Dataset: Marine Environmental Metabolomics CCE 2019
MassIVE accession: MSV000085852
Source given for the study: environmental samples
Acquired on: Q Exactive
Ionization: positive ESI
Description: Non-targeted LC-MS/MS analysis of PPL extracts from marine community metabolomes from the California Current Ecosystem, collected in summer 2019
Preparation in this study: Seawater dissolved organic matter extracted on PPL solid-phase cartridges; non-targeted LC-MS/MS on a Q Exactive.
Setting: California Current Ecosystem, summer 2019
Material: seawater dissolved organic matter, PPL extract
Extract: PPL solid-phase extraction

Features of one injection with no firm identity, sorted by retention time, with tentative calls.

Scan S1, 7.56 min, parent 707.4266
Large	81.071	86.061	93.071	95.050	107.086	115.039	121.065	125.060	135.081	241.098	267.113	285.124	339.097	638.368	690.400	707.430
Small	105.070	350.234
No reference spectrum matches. Ranked ion formulas (unconfirmed): C33H63N4O10S+ 0.08. Small ions: 135.081 C9H11O+, 125.060 C7H9O2+, 121.065 C8H9O+, 115.039 C5H7O3+, 107.086 C8H11+, 105.070 C8H9+, 95.050 C6H7O+, 93.071 C7H9+, 86.061 C4H8NO+, 81.071 C6H9+.

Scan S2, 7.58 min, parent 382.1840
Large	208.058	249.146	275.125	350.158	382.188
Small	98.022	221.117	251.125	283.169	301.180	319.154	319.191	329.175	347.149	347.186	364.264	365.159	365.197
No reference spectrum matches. Ranked ion formulas (unconfirmed): C17H29NNaO7+ 0.47.

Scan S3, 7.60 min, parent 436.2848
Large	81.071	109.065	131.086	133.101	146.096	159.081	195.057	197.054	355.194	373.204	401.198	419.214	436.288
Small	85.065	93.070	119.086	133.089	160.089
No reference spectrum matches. No confident formula. Small ions: 131.086 C10H11+, 119.086 C9H11+, 109.065 C7H9O+, 93.070 C7H9+, 85.065 C5H9O+, 81.071 C6H9+.

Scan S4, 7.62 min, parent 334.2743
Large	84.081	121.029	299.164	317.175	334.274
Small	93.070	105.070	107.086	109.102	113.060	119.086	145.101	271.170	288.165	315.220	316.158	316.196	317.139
Ion formula probably C21H36NO2+. (p = 0.87).
Structure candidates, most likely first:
  0.25 pregnenolone, CC(=O)C1CCC2C3CC=C4CC(O)CCC4(C)C3CCC12C as [M+NH4]+
  0.04 Cyclopregnol, CC(=O)C1CCC2C3CC(O)C45CC4CCC5(C)C3CCC12C as [M+NH4]+
  0.03 CNC(O)C1CCC2C3CC=C4CC(O)CCC4(C)C3CCC12C as [M+H]+
  0.68 other
Peaks:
  m/z 84.081 C5H10N+
  m/z 93.070 C7H9+
  m/z 105.070 C8H9+
  m/z 107.086 C8H11+
  m/z 109.102 C8H13+
  m/z 113.060 C6H9O2+
  m/z 119.086 C9H11+
  m/z 121.029 C7H5O2+
  m/z 334.274 precursor

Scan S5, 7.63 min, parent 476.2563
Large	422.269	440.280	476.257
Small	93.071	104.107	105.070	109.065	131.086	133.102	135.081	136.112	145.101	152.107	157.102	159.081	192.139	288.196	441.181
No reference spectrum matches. No confident formula. Small ions: 152.107 C9H14NO+, 136.112 C9H14N+, 131.086 C10H11+, 109.065 C7H9O+, 105.070 C8H9+.

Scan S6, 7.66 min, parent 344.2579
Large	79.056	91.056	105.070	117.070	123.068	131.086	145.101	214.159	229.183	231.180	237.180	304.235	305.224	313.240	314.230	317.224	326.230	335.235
The ion is C22H34NO2+. A better scan would help confirm this.

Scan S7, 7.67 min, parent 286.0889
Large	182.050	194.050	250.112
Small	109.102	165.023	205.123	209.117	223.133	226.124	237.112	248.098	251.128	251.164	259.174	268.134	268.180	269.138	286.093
C11H17ClN5S+; most likely C11H16ClN5S as [M+H]+. No structure assigned. (p = 0.73).
Peaks:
  m/z 182.050 C6H8N5S+
  m/z 194.050 C7H8N5S+ (C4H9Cl lost)
  m/z 250.112 C11H16N5S+ (HCl lost)
  m/z 286.093 precursor

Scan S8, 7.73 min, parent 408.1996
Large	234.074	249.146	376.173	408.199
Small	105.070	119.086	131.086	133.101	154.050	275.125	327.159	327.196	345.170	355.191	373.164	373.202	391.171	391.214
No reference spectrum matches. Ranked ion formulas (unconfirmed): C19H31NNaO7+ 0.20.

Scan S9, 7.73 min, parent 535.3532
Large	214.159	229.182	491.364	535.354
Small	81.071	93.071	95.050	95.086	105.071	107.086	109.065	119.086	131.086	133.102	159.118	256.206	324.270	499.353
Ion formula probably C33H47N2O4+. (p = 0.85).
Peaks:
  m/z 214.159 C15H20N+
  m/z 229.182 C16H23N+•
  m/z 324.270 C23H34N+
  m/z 491.364 C32H47N2O2+ (CO2 lost)
  m/z 535.354 precursor

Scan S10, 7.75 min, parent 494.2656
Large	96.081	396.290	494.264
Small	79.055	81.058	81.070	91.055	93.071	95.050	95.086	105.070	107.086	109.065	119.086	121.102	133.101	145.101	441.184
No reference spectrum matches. Ranked ion formulas (unconfirmed): C26H41NO6P+ 0.14. Neutral losses: H3PO4 to 396.290. Small ions: 121.102 C9H13+, 119.086 C9H11+, 109.065 C7H9O+, 107.086 C8H11+, 105.070 C8H9+, 96.081 C6H10N+, 95.086 C7H11+, 95.050 C6H7O+, 93.071 C7H9+, 81.070 C6H9+, 79.055 C6H7+.

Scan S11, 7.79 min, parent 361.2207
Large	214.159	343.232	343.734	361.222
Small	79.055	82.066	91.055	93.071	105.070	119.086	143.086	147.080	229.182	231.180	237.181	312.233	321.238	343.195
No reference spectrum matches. No confident formula. Small ions: 119.086 C9H11+, 105.070 C8H9+, 91.055 C7H7+, 79.055 C6H7+.

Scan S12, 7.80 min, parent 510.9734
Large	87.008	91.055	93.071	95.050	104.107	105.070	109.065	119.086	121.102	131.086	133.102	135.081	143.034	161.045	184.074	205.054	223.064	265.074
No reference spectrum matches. No confident formula. Small ions: 135.081 C9H11O+, 131.086 C10H11+, 121.102 C9H13+, 119.086 C9H11+, 109.065 C7H9O+, 105.070 C8H9+, 104.107 C5H14NO+, 95.050 C6H7O+, 93.071 C7H9+, 91.055 C7H7+, 87.008 C3H3O3+. Possible markers: 104.107 (choline).

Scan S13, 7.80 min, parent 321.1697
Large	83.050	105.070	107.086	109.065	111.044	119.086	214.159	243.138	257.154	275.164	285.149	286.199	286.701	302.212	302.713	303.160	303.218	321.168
C18H25O5+; most likely C18H24O5 as [M+H]+. No structure assigned. (p = 0.83).
Peaks:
  m/z 83.050 C5H7O+
  m/z 105.070 C8H9+
  m/z 107.086 C8H11+
  m/z 109.065 C7H9O+
  m/z 111.044 C6H7O2+
  m/z 119.086 C9H11+
  m/z 257.154 C17H21O2+ (CH2O2 + H2O lost)
  m/z 275.164 C17H23O3+ (CH2O2 lost)
  m/z 285.149 C18H21O3+ (2 H2O lost)
  m/z 303.160 C18H23O4+ (H2O lost)
  m/z 321.168 precursor

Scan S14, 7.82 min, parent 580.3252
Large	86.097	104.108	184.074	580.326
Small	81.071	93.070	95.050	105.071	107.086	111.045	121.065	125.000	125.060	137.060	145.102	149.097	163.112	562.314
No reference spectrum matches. Ranked ion formulas (unconfirmed): C27H51NO10P+ 0.81; C32H47NNaO7+ 0.14. If right, neutral C27H50NO10P, [M+H]+. Under C27H51NO10P+: main product ions: 184.074 C5H15NO4P+, 125.000 C2H6O4P+, 104.108 C5H14NO+, 86.097 C5H12N+.

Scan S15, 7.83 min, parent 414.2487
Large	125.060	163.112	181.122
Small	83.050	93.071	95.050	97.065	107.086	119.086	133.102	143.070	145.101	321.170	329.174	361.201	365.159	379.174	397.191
C21H36NO7+; most likely C21H32O7 as [M+NH4]+. No structure assigned. (p = 0.74).
Peaks:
  m/z 125.060 C7H9O2+
  m/z 163.112 C11H15O+
  m/z 181.122 C11H17O2+
